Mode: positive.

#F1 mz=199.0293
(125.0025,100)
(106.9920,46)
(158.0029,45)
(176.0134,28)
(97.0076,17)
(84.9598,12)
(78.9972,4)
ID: Probably not a sample metabolite as such: calcium adduct ion, CaC8H7N4+. (p = 0.72). Observed at 33 s.

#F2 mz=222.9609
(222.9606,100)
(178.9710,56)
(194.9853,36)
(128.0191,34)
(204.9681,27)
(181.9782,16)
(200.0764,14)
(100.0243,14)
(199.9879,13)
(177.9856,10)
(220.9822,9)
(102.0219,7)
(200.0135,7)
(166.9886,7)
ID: Reads as inorganic or metal-containing ion. This scan alone may not settle the call. (p = 0.78). Observed at 34 s.

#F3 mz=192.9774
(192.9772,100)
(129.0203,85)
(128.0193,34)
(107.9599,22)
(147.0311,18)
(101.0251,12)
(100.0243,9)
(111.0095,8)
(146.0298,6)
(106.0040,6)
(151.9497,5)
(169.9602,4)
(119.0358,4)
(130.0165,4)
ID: Probably not a sample metabolite as such: calcium adduct ion, CaC3H4N3O3Na+. This scan alone may not settle the call. (p = 0.74). Observed at 34 s.

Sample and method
Source given for the study: environmental samples
Mass spectrometer: Q Exactive
This injection: extract: PPL solid-phase extraction, methanol eluate; setting: dark incubation experiment; time: initial; material: seawater dissolved organic matter extract
Data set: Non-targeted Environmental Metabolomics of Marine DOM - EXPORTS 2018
